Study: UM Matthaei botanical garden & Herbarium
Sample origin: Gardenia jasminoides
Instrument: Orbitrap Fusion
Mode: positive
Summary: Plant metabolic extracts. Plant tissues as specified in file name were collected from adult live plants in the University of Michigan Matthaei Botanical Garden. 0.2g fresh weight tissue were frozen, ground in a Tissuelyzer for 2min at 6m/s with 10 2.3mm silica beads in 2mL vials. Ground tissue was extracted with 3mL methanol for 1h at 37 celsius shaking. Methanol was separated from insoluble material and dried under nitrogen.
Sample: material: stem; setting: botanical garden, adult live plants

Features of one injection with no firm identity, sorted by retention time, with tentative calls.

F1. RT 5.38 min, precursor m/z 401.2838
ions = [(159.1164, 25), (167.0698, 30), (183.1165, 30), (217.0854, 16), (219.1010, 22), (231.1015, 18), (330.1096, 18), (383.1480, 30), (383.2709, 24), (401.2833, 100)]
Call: Low-mass fragments fit 159.1164 C12H15+. No confident formula. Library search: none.

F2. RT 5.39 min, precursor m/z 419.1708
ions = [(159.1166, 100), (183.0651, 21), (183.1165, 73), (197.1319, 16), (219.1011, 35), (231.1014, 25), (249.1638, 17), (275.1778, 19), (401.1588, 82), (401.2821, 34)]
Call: Ion formula probably C22H27O8+. Estimated probability 0.82.
Fragment ions: 401.1588 C22H25O7+ (loss of H2O); 249.1638 C19H21+; 231.1014 C14H15O3+; 219.1011 C13H15O3+; 197.1319 C15H17+; 183.1165 C14H15+; 183.0651 C9H11O4+; 159.1166 C12H15+

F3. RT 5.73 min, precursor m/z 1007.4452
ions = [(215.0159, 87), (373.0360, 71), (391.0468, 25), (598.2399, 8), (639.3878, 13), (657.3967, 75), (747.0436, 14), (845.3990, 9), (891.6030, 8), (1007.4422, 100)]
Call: Likely formula C48H72O21 ([M+Na]+, ion C48H72NaO21+). Class: Prenol lipids. Estimated probability 0.71.
Fragment ions: 1007.4422 C48H72NaO21+ precursor; 391.0468 C12H16NaO13+; 373.0360 C12H14NaO12+; 215.0159 C6H8NaO7+

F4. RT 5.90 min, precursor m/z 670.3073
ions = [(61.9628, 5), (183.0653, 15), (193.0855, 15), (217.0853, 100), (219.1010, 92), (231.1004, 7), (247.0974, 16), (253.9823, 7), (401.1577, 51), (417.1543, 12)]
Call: Candidate ion formulas, none certain: C32H48NO14+ (score 0.76, explains 87%). If right, neutral C32H44O14, [M+NH4]+. If C32H48NO14+: main product ions: 417.1543 C22H25O8+, 401.1577 C22H25O7+, 247.0974 C14H15O4+, 231.1004 C14H15O3+, 219.1010 C13H15O3+, 217.0853 C13H13O3+, 193.0855 C11H13O3+, 183.0653 C9H11O4+. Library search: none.

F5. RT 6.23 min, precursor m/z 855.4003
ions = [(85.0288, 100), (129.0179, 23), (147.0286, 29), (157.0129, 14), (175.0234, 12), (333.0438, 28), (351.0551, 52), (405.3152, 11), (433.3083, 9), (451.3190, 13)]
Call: Low-mass fragments fit 85.0288 C4H5O2+. No confident formula. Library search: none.

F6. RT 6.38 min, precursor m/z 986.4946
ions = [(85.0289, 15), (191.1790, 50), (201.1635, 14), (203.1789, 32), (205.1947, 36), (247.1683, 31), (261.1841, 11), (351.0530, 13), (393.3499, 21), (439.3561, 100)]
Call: [M+NH4]+ of C48H72O20; a weak lead is COC(=O)COC1OC2C(O)C(OC3CCC4(C)C(CCC5(C)C4CC=C4C6CC(C)(C)CCC6(C(=O)OC6OC(CO)C(O)C(O)C6O)CCC45C)C3(C)C)OC(C(=O)O)C2OC1(O)C(=O)O or something close to it. Class: Prenol lipids. Estimated probability 0.51.
Fragment ions: 439.3561 C30H47O2+; 393.3499 C29H45+; 261.1841 C17H25O2+; 247.1683 C16H23O2+; 205.1947 C15H25+; 203.1789 C15H23+; 201.1635 C15H21+; 191.1790 C14H23+; 85.0289 C4H5O2+

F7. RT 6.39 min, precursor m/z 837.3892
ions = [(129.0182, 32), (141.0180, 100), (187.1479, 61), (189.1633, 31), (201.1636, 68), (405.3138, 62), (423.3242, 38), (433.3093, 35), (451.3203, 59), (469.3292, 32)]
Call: Likely formula C42H60O17 ([M+H]+, ion C42H61O17+). Estimated probability 0.85.
Fragment ions: 469.3292 C30H45O4+; 451.3203 C30H43O3+; 433.3093 C30H41O2+; 423.3242 C29H43O2+; 405.3138 C29H41O+; 201.1636 C15H21+; 189.1633 C14H21+; 187.1479 C14H19+; 141.0180 C6H5O4+; 129.0182 C5H5O4+

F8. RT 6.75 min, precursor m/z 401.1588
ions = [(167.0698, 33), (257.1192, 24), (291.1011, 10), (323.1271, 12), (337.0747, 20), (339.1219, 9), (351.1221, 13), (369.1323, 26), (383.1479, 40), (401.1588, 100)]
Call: Likely formula C22H24O7 ([M+H]+, ion C22H25O7+). Estimated probability 0.77.
Fragment ions: 401.1588 C22H25O7+ precursor; 383.1479 C22H23O6+ (loss of H2O); 369.1323 C21H21O6+ (loss of CH4O); 351.1221 C21H19O5+ (loss of CH6O2); 339.1219 C20H19O5+ (loss of C2H6O2); 323.1271 C20H19O4+ (loss of C2H6O3); 291.1011 C19H15O3+; 167.0698 C9H11O3+

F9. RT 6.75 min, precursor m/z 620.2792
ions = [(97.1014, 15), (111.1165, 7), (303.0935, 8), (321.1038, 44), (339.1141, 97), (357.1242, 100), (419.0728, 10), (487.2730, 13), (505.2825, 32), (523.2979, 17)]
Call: Low-mass fragments fit 111.1165 C8H15+, 97.1014 C7H13+. No confident formula. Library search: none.
